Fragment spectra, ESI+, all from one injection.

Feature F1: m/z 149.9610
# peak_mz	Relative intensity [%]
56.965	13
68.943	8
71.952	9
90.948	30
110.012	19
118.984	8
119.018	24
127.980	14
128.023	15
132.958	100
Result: Likely inorganic or metal-containing ion.

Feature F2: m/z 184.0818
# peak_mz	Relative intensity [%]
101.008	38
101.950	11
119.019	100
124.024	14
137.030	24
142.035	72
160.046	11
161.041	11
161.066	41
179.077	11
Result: Likely magnesium adduct ion: MgC7H14NO3+.

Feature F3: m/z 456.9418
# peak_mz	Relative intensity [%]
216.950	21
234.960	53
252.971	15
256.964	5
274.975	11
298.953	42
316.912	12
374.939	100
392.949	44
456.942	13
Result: Likely inorganic or metal-containing ion.

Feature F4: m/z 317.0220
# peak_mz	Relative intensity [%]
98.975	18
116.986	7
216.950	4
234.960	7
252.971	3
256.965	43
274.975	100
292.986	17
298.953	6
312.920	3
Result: Likely inorganic or metal-containing ion.

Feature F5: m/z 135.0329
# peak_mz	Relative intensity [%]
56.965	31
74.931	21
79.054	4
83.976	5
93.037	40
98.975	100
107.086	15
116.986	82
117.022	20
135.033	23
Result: Likely calcium adduct ion: CaC3H11O3+.

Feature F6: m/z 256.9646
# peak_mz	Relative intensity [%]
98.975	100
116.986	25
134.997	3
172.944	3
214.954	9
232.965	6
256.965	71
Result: Likely inorganic or metal-containing ion.

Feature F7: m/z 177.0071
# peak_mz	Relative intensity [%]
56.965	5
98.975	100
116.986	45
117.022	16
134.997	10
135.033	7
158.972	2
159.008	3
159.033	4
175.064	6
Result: Likely calcium adduct ion: CaC4H9O5+.

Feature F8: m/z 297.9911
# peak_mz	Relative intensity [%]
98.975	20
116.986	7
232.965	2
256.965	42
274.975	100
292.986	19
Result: Likely inorganic or metal-containing ion.

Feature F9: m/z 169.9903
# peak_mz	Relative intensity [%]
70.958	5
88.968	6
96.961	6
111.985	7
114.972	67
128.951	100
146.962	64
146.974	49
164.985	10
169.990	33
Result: Likely inorganic or metal-containing ion.

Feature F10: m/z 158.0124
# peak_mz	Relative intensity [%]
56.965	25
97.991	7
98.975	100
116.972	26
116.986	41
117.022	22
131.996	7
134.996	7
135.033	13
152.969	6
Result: Likely inorganic or metal-containing ion.

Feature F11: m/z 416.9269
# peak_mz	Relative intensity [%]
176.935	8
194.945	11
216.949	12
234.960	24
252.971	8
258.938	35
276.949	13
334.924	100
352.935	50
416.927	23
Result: Likely inorganic or metal-containing ion.

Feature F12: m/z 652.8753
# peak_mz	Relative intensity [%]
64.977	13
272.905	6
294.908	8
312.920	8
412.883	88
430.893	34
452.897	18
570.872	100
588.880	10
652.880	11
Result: Likely inorganic or metal-containing ion.

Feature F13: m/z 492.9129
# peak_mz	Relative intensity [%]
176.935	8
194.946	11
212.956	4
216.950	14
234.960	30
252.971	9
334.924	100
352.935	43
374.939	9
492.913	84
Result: Likely inorganic or metal-containing ion.

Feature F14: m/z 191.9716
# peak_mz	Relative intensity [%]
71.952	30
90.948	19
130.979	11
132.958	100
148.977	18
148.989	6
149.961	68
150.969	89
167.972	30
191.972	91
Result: Likely inorganic or metal-containing ion.

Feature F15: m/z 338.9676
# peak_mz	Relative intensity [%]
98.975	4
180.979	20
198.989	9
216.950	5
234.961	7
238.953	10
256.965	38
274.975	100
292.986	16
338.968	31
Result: Likely inorganic or metal-containing ion.

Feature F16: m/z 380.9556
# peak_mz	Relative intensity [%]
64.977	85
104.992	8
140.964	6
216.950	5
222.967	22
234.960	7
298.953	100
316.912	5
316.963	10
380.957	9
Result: Likely inorganic or metal-containing ion.

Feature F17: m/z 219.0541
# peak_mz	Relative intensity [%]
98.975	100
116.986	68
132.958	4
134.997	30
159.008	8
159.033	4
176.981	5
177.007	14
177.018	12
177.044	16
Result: Mass differences fit C2H2O to 177.044, C3H6 to 177.007.

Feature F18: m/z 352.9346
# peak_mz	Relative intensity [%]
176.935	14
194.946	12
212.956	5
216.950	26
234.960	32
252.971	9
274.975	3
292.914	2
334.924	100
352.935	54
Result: Likely inorganic or metal-containing ion.

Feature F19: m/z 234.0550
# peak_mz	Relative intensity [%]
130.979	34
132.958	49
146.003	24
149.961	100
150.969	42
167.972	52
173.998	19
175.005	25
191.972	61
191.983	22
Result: Likely iron adduct ion: FeC8H18O4+.

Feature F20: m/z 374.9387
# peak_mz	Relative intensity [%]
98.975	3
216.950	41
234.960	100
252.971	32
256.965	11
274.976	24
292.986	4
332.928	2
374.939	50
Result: Likely inorganic or metal-containing ion.

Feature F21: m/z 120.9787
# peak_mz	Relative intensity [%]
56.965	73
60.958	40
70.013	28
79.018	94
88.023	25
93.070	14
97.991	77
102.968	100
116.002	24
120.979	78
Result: Mass differences fit H2O to 102.968, C2H4O2 to 60.958.

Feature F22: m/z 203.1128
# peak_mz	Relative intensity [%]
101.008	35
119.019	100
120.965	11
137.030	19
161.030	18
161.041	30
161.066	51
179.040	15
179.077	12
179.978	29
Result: Likely magnesium adduct ion: MgC8H19O4+.

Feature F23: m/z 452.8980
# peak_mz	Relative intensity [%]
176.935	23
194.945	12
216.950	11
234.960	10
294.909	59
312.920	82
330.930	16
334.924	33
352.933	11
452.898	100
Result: Likely inorganic or metal-containing ion.

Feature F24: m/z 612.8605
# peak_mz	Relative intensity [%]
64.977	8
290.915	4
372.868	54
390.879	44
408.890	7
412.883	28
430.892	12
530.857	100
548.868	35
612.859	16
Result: Likely inorganic or metal-containing ion.

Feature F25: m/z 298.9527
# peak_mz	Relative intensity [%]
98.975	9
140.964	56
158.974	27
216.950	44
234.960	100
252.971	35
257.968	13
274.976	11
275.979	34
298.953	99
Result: Likely inorganic or metal-containing ion.

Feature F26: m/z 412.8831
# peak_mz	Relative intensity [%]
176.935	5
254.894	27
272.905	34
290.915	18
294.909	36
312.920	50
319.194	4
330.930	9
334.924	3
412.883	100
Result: Likely inorganic or metal-containing ion.

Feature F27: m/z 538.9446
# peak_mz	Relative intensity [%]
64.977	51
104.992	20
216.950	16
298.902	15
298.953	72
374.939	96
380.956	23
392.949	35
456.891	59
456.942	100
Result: Likely inorganic or metal-containing ion.

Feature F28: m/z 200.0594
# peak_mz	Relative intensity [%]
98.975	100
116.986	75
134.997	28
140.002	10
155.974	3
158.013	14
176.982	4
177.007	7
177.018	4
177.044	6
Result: Likely calcium adduct ion: CaC7H14NO3+.

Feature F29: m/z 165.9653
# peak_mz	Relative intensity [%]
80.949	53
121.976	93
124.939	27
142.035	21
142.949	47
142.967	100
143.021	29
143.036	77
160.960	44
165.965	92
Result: Likely inorganic or metal-containing ion.

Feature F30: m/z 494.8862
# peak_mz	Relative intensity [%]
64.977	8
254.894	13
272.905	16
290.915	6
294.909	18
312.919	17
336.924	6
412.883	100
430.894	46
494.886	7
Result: Likely inorganic or metal-containing ion.

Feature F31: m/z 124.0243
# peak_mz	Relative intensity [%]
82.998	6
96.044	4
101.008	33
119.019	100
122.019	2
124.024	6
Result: Likely magnesium adduct ion: MgC4H6NO2+.

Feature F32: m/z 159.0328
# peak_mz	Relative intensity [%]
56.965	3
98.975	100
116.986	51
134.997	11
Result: Likely inorganic or metal-containing ion.

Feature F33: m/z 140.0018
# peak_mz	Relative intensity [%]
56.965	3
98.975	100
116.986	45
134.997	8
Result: Likely inorganic or metal-containing ion.

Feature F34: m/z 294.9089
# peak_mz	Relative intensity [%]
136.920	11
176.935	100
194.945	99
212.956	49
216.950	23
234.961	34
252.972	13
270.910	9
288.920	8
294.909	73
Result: Likely inorganic or metal-containing ion.
